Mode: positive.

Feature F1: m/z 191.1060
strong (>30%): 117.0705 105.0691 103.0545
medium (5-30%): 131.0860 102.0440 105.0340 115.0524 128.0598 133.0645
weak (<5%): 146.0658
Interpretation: Likely formula C12H14O2 ([M+H]+, ion C12H15O2+). Retention time: 5.5 min.
Assigned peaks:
- m/z 103.0545 C8H7+ (loss of C4H8O2)
- m/z 105.0340 C7H5O+ (loss of C5H10O)
- m/z 105.0691 C8H9+ (loss of C4H6O2)
- m/z 115.0524 C9H7+ (loss of C3H8O2)
- m/z 117.0705 C9H9+ (loss of C3H6O2)
- m/z 131.0860 C10H11+ (loss of C2H4O2)
- m/z 133.0645 C9H9O+ (loss of C3H6O)

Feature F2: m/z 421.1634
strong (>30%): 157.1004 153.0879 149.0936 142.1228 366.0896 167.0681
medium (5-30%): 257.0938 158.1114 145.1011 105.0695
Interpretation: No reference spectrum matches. No confident formula. Fragments with one fitting formula: 157.1004 C12H13+, 145.1011 C11H13+, 105.0695 C8H9+. Retention time: 5.6 min.

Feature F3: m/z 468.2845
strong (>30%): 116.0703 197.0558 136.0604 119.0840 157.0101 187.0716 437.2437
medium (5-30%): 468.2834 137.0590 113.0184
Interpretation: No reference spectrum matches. No confident formula. Losses from the precursor: CH5N to 437.2437. Fragments with one fitting formula: 116.0703 C5H10NO2+. Retention time: 5.6 min.

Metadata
Sample origin: Oldenlandia diffusa
Acquired on: 6545 Q-TOF LC/MS
Preparation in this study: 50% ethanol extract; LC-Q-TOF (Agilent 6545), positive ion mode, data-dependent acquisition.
Extract: 50% ethanol
Material: herbal medicine (traditional Chinese medicine) extract
Title: TCM BHSSC 50% EtOH extract Positive ion data
Tags: TCM, 50% EtOH extract
